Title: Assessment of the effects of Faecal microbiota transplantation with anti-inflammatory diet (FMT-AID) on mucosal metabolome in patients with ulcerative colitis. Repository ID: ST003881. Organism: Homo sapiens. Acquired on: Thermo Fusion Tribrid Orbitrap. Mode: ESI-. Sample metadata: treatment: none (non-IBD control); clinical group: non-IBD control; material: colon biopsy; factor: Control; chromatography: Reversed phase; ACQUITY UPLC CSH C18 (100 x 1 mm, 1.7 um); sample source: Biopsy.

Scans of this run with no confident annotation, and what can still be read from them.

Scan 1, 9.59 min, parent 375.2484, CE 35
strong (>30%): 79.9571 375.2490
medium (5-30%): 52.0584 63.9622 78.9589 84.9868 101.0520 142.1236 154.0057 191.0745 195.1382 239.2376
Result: Tentative composition C21H32N3O3-. The selected precursor is its M+1 isotope peak.

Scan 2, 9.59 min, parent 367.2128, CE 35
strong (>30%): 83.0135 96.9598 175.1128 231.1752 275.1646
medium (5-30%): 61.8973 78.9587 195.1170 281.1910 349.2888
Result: Tentative composition C20H31O6-. (p = 0.71).
Assigned peaks: m/z 275.1646 C17H23O3- loss of C3H8O3; m/z 231.1752 C16H23O- loss of C4H8O5; m/z 195.1170 C15H15- loss of C5H16O6; m/z 175.1128 C12H15O- loss of C8H16O5; m/z 83.0135 C4H3O2-

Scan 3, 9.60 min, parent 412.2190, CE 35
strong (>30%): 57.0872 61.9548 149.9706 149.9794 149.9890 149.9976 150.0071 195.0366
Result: Tentative composition C21H33ClN3O3-. The selected precursor is its M+2 isotope peak.

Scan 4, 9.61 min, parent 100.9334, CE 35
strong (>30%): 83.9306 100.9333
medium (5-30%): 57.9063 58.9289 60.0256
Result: Likely inorganic or metal-containing ion. (p = 0.65)

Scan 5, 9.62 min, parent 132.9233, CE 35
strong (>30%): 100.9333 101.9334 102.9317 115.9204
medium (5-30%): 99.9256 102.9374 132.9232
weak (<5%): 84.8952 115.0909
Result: Likely inorganic or metal-containing ion. (p = 0.80)

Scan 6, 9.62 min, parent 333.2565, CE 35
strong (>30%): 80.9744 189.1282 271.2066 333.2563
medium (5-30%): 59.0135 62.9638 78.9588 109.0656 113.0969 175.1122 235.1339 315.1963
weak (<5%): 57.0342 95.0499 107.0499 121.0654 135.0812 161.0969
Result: Tentative composition C18H38O3P-. (p = 0.68) The spectrum may be mixed.
Assigned peaks: m/z 333.2563 C18H38O3P- precursor; m/z 80.9744 H2O3P-; m/z 78.9588 O3P-

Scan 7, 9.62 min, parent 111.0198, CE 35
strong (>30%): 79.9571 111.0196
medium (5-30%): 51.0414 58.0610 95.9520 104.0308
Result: Likely inorganic or metal-containing ion. A better scan would help confirm this. (p = 0.78)

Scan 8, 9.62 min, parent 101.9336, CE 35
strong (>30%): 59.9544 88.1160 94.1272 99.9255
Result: Likely inorganic or metal-containing ion. A better scan would help confirm this. (p = 0.78)

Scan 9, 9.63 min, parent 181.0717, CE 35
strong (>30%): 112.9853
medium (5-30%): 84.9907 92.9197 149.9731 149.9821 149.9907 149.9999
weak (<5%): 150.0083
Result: Tentative composition C6H13O6-. A better scan would help confirm this. Some main peaks are unassigned, so the spectrum may be mixed.

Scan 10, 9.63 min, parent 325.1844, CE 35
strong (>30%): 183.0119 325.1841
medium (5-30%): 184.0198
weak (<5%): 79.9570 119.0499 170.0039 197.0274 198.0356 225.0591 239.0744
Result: Tentatively 4-dodecan-6-ylbenzenesulfonic acid, CCCCCCC(CCCCC)c1ccc(S(=O)(=O)O)cc1 or a related isomer (C18H30O3S, [M-H]-). Class: Benzene and substituted derivatives. (p = 0.52).
Possible structures for C18H30O3S [M-H]- (probability): 30% 4-dodecan-3-ylbenzenesulfonic acid, CCCCCCCCCC(CC)c1ccc(S(=O)(=O)O)cc1; 9% 4-dodecan-2-ylbenzenesulfonic acid, CCCCCCCCCCC(C)c1ccc(S(=O)(=O)O)cc1; 3% 4-dodecan-6-ylbenzenesulfonic acid, CCCCCCC(CCCCC)c1ccc(S(=O)(=O)O)cc1; 3% 4-(4,6,8-trimethylnonan-3-yl)benzenesulfonic acid, CCC(c1ccc(S(=O)(=O)O)cc1)C(C)CC(C)CC(C)C; 55% not listed
Assigned peaks: m/z 325.1841 C18H29O3S- precursor; m/z 197.0274 C9H9O3S- loss of C9H20; m/z 184.0198 C8H8O3S-•; m/z 183.0119 C8H7O3S- loss of C10H22

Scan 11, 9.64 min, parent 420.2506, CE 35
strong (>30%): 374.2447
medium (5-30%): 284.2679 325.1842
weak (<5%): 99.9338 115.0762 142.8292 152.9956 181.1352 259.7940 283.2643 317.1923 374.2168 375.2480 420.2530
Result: Composition C22H34N3O5-; not identified further. Class: Benzene and substituted derivatives. A better scan would help confirm this. (p = 0.96).
Assigned peaks: m/z 420.2530 C22H34N3O5- precursor; m/z 374.2447 C21H32N3O3- loss of CH2O2

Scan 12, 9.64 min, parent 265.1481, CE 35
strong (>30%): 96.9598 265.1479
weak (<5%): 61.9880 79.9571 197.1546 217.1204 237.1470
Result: [M-H]- of C12H26O4S; probably Dodecyl sulfate, CCCCCCCCCCCCOS(=O)(=O)O or a near isomer. Class: Organic sulfuric acids and derivatives. (p = 0.73).
Possible structures for C12H26O4S [M-H]- (probability): 73% Dodecyl sulfate, CCCCCCCCCCCCOS(=O)(=O)O; 27% not listed
Assigned peaks: m/z 265.1479 C12H25O4S- precursor; m/z 96.9598 HO4S- loss of C12H24

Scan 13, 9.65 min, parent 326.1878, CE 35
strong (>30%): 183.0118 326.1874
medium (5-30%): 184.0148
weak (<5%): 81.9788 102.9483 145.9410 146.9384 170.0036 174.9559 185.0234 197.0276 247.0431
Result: Tentatively 4-dodecan-6-ylbenzenesulfonic acid, CCCCCCC(CCCCC)c1ccc(S(=O)(=O)O)cc1 or a related isomer (C18H30O3S, [M-H]-). Class: Benzene and substituted derivatives. The selected precursor is its M+1 isotope peak. (p = 0.51)

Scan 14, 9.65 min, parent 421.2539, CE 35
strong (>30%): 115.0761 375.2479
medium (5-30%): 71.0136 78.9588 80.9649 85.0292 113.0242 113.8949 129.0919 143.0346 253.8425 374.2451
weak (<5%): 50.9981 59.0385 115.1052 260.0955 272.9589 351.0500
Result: Composition C22H34N3O5-; not identified further. The selected precursor is its M+1 isotope peak.

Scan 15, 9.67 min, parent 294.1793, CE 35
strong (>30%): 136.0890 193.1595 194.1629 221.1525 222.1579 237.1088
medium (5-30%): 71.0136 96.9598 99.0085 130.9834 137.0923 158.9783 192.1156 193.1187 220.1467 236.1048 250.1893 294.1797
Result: Composition C17H25O4-; not identified further. The selected precursor is its M+1 isotope peak.

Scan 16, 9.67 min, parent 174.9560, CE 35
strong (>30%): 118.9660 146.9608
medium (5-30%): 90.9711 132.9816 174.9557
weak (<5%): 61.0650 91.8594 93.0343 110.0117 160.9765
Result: Probably not a sample metabolite as such: calcium adduct ion, CaC3H3O6-. (p = 0.89)

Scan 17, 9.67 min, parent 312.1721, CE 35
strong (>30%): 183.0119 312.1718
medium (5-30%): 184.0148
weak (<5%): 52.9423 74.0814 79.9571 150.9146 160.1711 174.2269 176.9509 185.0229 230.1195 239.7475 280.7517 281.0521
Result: C17H27O3S-; most likely C17H28O3S as [M-H]-. No structure assigned. Class: Benzene and substituted derivatives. The selected precursor is its M+1 isotope peak. (p = 0.93)

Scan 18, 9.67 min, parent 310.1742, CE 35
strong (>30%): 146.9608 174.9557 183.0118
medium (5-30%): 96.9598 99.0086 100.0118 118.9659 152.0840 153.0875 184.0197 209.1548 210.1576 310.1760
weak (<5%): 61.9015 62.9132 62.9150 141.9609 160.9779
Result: Composition C17H25O5-; not identified further. The selected precursor is its M+1 isotope peak.

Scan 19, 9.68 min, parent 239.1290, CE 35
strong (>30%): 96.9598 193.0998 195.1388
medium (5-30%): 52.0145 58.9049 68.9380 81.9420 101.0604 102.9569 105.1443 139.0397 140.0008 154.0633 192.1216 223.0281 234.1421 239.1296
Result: Composition C13H19O4-; not identified further. A better scan would help confirm this. Some main peaks are unassigned, so the spectrum may be mixed.

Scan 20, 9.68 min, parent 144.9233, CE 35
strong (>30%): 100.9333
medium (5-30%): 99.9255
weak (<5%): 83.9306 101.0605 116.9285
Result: Likely inorganic or metal-containing ion. (p = 0.80)

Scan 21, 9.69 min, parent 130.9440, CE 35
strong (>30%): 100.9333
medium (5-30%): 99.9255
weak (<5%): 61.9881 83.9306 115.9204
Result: Likely inorganic or metal-containing ion. (p = 0.80)

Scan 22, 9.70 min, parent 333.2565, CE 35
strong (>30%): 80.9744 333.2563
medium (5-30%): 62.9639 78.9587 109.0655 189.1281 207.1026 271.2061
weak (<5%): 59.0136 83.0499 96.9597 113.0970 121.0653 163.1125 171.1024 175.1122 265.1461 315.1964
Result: Tentative composition C18H38O3P-. (p = 0.68).
Assigned peaks: m/z 333.2563 C18H38O3P- precursor; m/z 80.9744 H2O3P-; m/z 78.9587 O3P-

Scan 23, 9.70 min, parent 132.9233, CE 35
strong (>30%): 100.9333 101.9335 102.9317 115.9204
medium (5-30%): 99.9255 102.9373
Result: Likely inorganic or metal-containing ion. (p = 0.80)

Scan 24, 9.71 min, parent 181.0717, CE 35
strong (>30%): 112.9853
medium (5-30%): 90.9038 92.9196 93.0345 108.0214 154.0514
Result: Tentative composition C6H13O6-. A better scan would help confirm this. Some main peaks are unassigned, so the spectrum may be mixed.

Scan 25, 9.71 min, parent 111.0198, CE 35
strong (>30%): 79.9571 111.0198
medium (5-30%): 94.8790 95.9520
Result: Likely inorganic or metal-containing ion. A better scan would help confirm this. (p = 0.78)
